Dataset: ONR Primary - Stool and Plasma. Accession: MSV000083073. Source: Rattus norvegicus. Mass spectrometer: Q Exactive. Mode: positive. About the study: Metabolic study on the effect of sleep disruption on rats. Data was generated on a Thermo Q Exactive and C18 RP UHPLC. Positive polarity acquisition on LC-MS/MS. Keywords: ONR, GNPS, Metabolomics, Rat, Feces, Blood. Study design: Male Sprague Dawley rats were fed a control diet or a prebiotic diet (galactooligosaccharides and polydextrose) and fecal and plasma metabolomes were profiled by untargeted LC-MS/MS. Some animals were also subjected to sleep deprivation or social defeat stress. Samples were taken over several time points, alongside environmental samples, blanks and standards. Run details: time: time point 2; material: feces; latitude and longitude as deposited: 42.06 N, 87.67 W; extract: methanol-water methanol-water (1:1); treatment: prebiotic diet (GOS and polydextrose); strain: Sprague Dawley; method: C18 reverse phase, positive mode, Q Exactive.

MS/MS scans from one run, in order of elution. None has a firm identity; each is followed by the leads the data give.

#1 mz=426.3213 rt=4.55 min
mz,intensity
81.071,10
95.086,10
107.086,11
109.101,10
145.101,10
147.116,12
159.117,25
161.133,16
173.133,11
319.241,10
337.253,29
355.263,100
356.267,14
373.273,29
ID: Likely Muricholic acid, CC(CCC(=O)O)C1CCC2C3C(O)C(O)C4CC(O)CCC4(C)C3CCC12C (C24H40O5, [M+NH4]+). Class: Steroids and steroid derivatives. (p = 0.73).
Ranked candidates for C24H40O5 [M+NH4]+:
  Muricholic acid, CC(CCC(=O)O)C1CCC2C3C(O)C(O)C4CC(O)CCC4(C)C3CCC12C, p=0.73
  CC(CCC(=O)O)C1CCC2C3C(O)CC4CC(O)CCC4(C)C3C(O)CC12C, p=0.05
  not listed, p=0.22
Peaks:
  81.071 = C6H9+
  95.086 = C7H11+
  107.086 = C8H11+
  109.101 = C8H13+
  145.101 = C11H13+
  147.116 = C11H15+
  159.117 = C12H15+
  161.133 = C12H17+
  173.133 = C13H17+
  337.253 = C24H33O+
  355.263 = C24H35O2+
  373.273 = C24H37O3+

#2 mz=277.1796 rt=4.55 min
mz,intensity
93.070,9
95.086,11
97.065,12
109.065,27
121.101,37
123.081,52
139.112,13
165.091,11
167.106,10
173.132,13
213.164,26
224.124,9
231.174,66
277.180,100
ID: [M+H]+ of C17H24O3; best candidate, uncertain: 13-Keto-8(14)-Podocarpen-18-oic acid, CC1(C(=O)O)CCCC2(C)C3CCC(=O)C=C3CCC12. (p = 0.59).
Ranked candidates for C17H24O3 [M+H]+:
  13-Keto-8(14)-Podocarpen-18-oic acid, CC1(C(=O)O)CCCC2(C)C3CCC(=O)C=C3CCC12, p=0.59
  not listed, p=0.41
Peaks:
  93.070 = C7H9+
  95.086 = C7H11+
  97.065 = C6H9O+
  109.065 = C7H9O+
  121.101 = C9H13+
  123.081 = C8H11O+
  139.112 = C9H15O+
  165.091 = C10H13O2+
  167.106 = C10H15O2+
  173.132 = C13H17+
  213.164 = C16H21+
  231.174 = C16H23O+
  277.180 = C17H25O3+ (precursor)

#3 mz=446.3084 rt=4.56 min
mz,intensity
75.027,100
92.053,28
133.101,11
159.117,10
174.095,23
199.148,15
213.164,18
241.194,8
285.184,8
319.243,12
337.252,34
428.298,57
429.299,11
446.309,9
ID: [M+H-2H2O]+ of C27H47NO4S; best candidate, uncertain: CSCCNC(=O)CCC(C)C1CCC2C3C(O)CC4CC(O)CCC4(C)C3CC(O)C12C. (p = 0.65).
Ranked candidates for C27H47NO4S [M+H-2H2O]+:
  CSCCNC(=O)CCC(C)C1CCC2C3C(O)CC4CC(O)CCC4(C)C3CC(O)C12C, p=0.65
  not listed, p=0.35
Peaks:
  75.027 = C3H7S+
  92.053 = C3H10NS+
  133.101 = C10H13+
  159.117 = C12H15+
  174.095 = C8H16NOS+
  199.148 = C15H19+
  213.164 = C16H21+
  319.243 = C24H31+
  337.252 = C24H33O+
  428.298 = C27H42NOS+
  446.309 = C27H44NO2S+ (precursor)

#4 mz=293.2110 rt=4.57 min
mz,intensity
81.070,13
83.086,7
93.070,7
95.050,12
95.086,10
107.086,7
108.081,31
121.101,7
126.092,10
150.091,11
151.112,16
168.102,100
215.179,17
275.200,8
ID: Ion formula C18H29O3+; adduct and structure open. Much of the strong signal is not assigned to this ion.

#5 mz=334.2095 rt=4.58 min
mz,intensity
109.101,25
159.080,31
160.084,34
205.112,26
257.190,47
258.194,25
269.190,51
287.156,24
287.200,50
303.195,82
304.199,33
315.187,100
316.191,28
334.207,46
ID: Likely formula C20H28O4 ([M+H]+, ion C20H29O4+). The selected precursor is its M+1 isotope peak. (p = 0.83)

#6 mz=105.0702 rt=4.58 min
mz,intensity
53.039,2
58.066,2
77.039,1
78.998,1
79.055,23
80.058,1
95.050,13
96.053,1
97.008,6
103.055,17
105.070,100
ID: Ion formula C8H9+; adduct and structure open. Possibly formed in the source.

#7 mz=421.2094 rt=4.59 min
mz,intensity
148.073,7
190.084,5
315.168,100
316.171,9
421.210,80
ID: Likely formula C23H30N2O4 ([M+Na]+, ion C23H30N2NaO4+). (p = 0.76).
Peaks:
  148.073 = C7H11NNaO+
  190.084 = C9H13NNaO2+
  315.168 = C16H24N2NaO3+
  421.210 = C23H30N2NaO4+ (precursor)

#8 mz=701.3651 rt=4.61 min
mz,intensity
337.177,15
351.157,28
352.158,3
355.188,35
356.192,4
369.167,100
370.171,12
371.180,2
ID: Best ion formula, uncertain: C40H54NaO9+. (p = 0.60).
Peaks:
  337.177 = C20H26NaO3+
  351.157 = C20H24NaO4+
  355.188 = C20H28NaO4+
  369.167 = C20H26NaO5+

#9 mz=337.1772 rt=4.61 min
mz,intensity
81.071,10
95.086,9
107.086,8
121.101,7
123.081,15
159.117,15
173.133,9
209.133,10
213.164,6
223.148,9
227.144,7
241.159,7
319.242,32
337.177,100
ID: Likely formula C20H26O3 ([M+Na]+, ion C20H26NaO3+). This scan alone may not settle the call. (p = 0.82).
Ranked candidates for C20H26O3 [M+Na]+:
  4-Oxoretinoic acid, CC(C=CC1=C(C)C(=O)CCC1(C)C)=CC=CC(C)=CC(=O)O, p=0.29
  CC1CC(=O)CC2=CCC3C4CCC(=O)C4(C)CCC3C21C=O, p=0.06
  not listed, p=0.65
Peaks:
  81.071 = C6H9+
  95.086 = C7H11+
  107.086 = C8H11+
  121.101 = C9H13+
  123.081 = C8H11O+
  159.117 = C12H15+
  173.133 = C13H17+
  209.133 = C16H17+
  213.164 = C16H21+
  223.148 = C17H19+
  227.144 = C16H19O+
  241.159 = C17H21O+
  337.177 = C20H26NaO3+ (precursor)

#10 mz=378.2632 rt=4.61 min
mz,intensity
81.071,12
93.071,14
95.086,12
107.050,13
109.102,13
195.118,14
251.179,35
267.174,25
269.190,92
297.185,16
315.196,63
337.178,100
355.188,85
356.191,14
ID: Likely formula C22H32O4 ([M+NH4]+, ion C22H36NO4+). Class: Prenol lipids. (p = 0.93).
Peaks:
  81.071 = C6H9+
  93.071 = C7H9+
  95.086 = C7H11+
  107.050 = C7H7O+
  109.102 = C8H13+
  195.118 = C15H15+
  251.179 = C19H23+
  267.174 = C19H23O+
  269.190 = C19H25O+
  297.185 = C20H25O2+
  315.196 = C20H27O3+

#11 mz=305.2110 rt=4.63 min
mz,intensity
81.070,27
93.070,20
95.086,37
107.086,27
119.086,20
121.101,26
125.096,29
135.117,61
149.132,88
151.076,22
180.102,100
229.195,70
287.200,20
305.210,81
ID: Ion formula C19H29O3+; adduct and structure open. (p = 1.00).
Peaks:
  81.070 = C6H9+
  93.070 = C7H9+
  95.086 = C7H11+
  107.086 = C8H11+
  119.086 = C9H11+
  121.101 = C9H13+
  125.096 = C8H13O+
  135.117 = C10H15+
  149.132 = C11H17+
  151.076 = C9H11O2+
  229.195 = C17H25+
  287.200 = C19H27O2+
  305.210 = C19H29O3+ (precursor)

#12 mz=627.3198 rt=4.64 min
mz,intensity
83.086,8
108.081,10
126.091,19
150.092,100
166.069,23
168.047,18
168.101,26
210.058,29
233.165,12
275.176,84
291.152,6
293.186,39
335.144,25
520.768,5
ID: Likely formula C33H46N4O6S ([M+H]+, ion C33H47N4O6S+). (p = 0.81).
Peaks:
  83.086 = C6H11+
  108.081 = C7H10N+
  126.091 = C7H12NO+
  150.092 = C9H12NO+
  166.069 = C9H12NS+
  168.047 = C8H10NOS+
  168.101 = C9H14NO2+
  210.058 = C10H12NO2S+
  233.165 = C14H21N2O+
  275.176 = C16H23N2O2+
  291.152 = C16H23N2OS+
  293.186 = C16H25N2O3+

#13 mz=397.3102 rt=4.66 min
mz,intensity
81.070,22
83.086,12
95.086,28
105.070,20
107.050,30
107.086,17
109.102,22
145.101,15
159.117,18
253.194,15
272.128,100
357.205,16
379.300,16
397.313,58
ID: Ion formula C27H41O2+; adduct and structure open. Class: Steroids and steroid derivatives. (p = 0.99).
Ranked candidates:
  delta7-Dafachronic acid, CC(CCCC(C)C1CCC2C3=CCC4CC(=O)CCC4(C)C3CCC21C)C(=O)O as [M+H-H2O]+, p=0.07
  3beta,7alpha-Dihydroxy-5-cholestenoate, CC(CCCC(C)C1CCC2C3C(O)C=C4CC(O)CCC4(C)C3CCC12C)C(=O)O as [M+H-2H2O]+, p=0.04
  not listed, p=0.89
Peaks:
  81.070 = C6H9+
  83.086 = C6H11+
  95.086 = C7H11+
  105.070 = C8H9+
  107.050 = C7H7O+
  107.086 = C8H11+
  109.102 = C8H13+
  145.101 = C11H13+
  159.117 = C12H15+
  379.300 = C27H39O+
  397.313 = C27H41O2+ (precursor)

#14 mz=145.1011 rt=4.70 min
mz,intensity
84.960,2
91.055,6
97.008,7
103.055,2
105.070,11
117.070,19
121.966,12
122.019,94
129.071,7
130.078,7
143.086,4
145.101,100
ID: Ion formula C11H13+; adduct and structure open.

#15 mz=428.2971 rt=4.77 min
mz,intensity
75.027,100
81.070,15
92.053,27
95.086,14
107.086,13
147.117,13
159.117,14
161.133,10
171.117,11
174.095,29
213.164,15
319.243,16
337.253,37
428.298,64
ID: Best ion formula, uncertain: C27H42NOS+. (p = 0.51).
Ranked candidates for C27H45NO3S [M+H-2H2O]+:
  CSCCNC(=O)CCC(C)C1CCC2C3C=CC4CC(O)CCC4(C)C3CC(O)C12C (in silico), p=0.19
  not listed, p=0.81
Peaks:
  75.027 = C3H7S+
  81.070 = C6H9+
  92.053 = C3H10NS+
  95.086 = C7H11+
  107.086 = C8H11+
  147.117 = C11H15+
  159.117 = C12H15+
  161.133 = C12H17+
  171.117 = C13H15+
  174.095 = C8H16NOS+
  213.164 = C16H21+
  319.243 = C24H31+
  337.253 = C24H33O+
  428.298 = C27H42NOS+ (precursor)

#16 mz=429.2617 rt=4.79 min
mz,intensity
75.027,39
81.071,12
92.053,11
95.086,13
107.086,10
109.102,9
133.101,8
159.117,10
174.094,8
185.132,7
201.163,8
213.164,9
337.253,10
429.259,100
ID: Likely formula C24H38O5 ([M+Na]+, ion C24H38NaO5+). (p = 0.93).
Ranked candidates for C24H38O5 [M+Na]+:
  3-Dehydrocholic acid, CC(CCC(=O)O)C1CCC2C3C(O)CC4CC(=O)CCC4(C)C3CC(O)C12C, p=0.24
  not listed, p=0.76
Peaks:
  81.071 = C6H9+
  95.086 = C7H11+
  107.086 = C8H11+
  109.102 = C8H13+
  133.101 = C10H13+
  159.117 = C12H15+
  185.132 = C14H17+
  201.163 = C15H21+
  213.164 = C16H21+
  337.253 = C24H33O+
  429.259 = C24H38NaO5+ (precursor)

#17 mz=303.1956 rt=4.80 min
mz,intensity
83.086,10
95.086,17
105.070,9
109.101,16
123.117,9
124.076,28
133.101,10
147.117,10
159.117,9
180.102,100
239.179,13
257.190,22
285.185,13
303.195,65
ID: Ion formula C19H27O3+; adduct and structure open. This scan alone may not settle the call.

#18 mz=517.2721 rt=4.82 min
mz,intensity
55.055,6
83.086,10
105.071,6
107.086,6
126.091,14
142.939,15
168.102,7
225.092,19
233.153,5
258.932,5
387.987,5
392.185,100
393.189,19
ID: Fragments with one fitting formula: 126.091 C7H12NO+, 107.086 C8H11+, 105.071 C8H9+, 83.086 C6H11+.

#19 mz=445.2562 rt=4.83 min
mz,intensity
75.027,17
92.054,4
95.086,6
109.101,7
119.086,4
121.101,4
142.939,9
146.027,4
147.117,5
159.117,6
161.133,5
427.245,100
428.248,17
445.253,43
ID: Likely formula C24H38O6 ([M+Na]+, ion C24H38NaO6+). (p = 0.89).
Peaks:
  95.086 = C7H11+
  109.101 = C8H13+
  121.101 = C9H13+
  147.117 = C11H15+
  159.117 = C12H15+
  161.133 = C12H17+
  427.245 = C24H36NaO5+
  445.253 = C24H38NaO6+ (precursor)

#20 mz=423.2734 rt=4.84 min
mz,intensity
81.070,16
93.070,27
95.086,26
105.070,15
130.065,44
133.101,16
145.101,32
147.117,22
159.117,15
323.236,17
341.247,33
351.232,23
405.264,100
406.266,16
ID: Likely formula C24H38O6 ([M+H]+, ion C24H39O6+). This scan alone may not settle the call. (p = 0.88).
Peaks:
  81.070 = C6H9+
  93.070 = C7H9+
  95.086 = C7H11+
  105.070 = C8H9+
  133.101 = C10H13+
  145.101 = C11H13+
  147.117 = C11H15+
  159.117 = C12H15+
  341.247 = C23H33O2+
  351.232 = C24H31O2+
  405.264 = C24H37O5+

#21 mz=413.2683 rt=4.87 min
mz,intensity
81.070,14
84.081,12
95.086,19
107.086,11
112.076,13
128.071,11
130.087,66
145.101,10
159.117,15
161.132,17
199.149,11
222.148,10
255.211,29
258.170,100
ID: Fragments with one fitting formula: 161.132 C12H17+, 159.117 C12H15+, 145.101 C11H13+, 130.087 C6H12NO2+, 128.071 C6H10NO2+, 112.076 C6H10NO+, 107.086 C8H11+, 95.086 C7H11+, 84.081 C5H10N+, 81.070 C6H9+.

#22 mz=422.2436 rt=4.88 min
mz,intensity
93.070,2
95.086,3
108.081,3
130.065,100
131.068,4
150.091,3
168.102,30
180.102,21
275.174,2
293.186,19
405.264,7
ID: Likely formula C25H31N3O3 ([M+H]+, ion C25H32N3O3+). (p = 0.89).
Peaks:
  130.065 = C9H8N+
  168.102 = C9H14NO2+
  180.102 = C10H14NO2+
  293.186 = C16H25N2O3+

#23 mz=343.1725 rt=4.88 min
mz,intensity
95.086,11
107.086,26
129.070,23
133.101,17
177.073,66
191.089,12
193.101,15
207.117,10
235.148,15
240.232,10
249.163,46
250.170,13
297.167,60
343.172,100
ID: Best ion formula, uncertain: C21H27O2S+. (p = 0.58).
Peaks:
  95.086 = C7H11+
  107.086 = C8H11+
  129.070 = C10H9+
  133.101 = C10H13+
  177.073 = C11H13S+
  191.089 = C12H15S+
  193.101 = C15H13+
  207.117 = C16H15+
  235.148 = C18H19+
  297.167 = C20H25S+
  343.172 = C21H27O2S+ (precursor)

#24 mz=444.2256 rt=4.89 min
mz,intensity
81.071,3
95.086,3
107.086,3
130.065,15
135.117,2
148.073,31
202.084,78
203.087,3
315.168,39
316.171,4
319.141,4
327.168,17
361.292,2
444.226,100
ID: Best ion formula, uncertain: C25H31N3NaO3+. (p = 0.89).
Peaks:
  81.071 = C6H9+
  95.086 = C7H11+
  107.086 = C8H11+
  130.065 = C9H8N+
  148.073 = C7H11NNaO+
  202.084 = C10H13NNaO2+
  315.168 = C16H24N2NaO3+
  319.141 = C18H20N2NaO2+
  327.168 = C17H24N2NaO3+
  444.226 = C25H31N3NaO3+ (precursor)

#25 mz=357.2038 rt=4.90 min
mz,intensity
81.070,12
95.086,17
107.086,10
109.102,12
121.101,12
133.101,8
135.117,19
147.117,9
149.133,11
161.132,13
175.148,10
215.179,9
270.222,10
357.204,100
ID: Likely formula C20H30O4 ([M+Na]+, ion C20H30NaO4+). (p = 0.77).
Peaks:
  81.070 = C6H9+
  95.086 = C7H11+
  107.086 = C8H11+
  109.102 = C8H13+
  121.101 = C9H13+
  133.101 = C10H13+
  135.117 = C10H15+
  147.117 = C11H15+
  149.133 = C11H17+
  161.132 = C12H17+
  175.148 = C13H19+
  215.179 = C16H23+
  357.204 = C20H30NaO4+ (precursor)

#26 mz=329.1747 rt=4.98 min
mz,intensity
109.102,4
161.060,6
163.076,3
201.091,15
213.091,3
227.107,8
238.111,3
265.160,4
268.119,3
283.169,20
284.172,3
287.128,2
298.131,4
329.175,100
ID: Ion formula C20H25O4+; adduct and structure open. This scan alone may not settle the call. (p = 0.96).
Peaks:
  109.102 = C8H13+
  161.060 = C10H9O2+
  163.076 = C10H11O2+
  201.091 = C13H13O2+
  213.091 = C14H13O2+
  227.107 = C15H15O2+
  265.160 = C19H21O+
  283.169 = C19H23O2+
  287.128 = C17H19O4+
  329.175 = C20H25O4+ (precursor)

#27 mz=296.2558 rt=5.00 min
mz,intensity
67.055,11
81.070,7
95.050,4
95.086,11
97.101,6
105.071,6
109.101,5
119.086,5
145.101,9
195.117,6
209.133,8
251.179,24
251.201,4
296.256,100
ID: Ion formula C16H35NNaO2+; adduct and structure open. This ion alone may not settle the call.

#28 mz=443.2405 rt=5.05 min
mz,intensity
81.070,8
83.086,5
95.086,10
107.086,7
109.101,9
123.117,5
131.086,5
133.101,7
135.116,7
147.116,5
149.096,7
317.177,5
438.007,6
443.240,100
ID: Best ion formula, uncertain: C24H36NaO6+. (p = 0.61).
Peaks:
  81.070 = C6H9+
  83.086 = C6H11+
  95.086 = C7H11+
  107.086 = C8H11+
  109.101 = C8H13+
  123.117 = C9H15+
  131.086 = C10H11+
  133.101 = C10H13+
  135.116 = C10H15+
  149.096 = C10H13O+
  443.240 = C24H36NaO6+ (precursor)

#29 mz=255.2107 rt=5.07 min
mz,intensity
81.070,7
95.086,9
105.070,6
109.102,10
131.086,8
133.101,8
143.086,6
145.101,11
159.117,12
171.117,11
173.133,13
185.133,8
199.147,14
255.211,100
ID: Ion formula C19H27+; adduct and structure open. (p = 1.00).
Peaks:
  81.070 = C6H9+
  95.086 = C7H11+
  105.070 = C8H9+
  109.102 = C8H13+
  131.086 = C10H11+
  133.101 = C10H13+
  143.086 = C11H11+
  145.101 = C11H13+
  159.117 = C12H15+
  171.117 = C13H15+
  173.133 = C13H17+
  185.133 = C14H17+
  255.211 = C19H27+ (precursor)
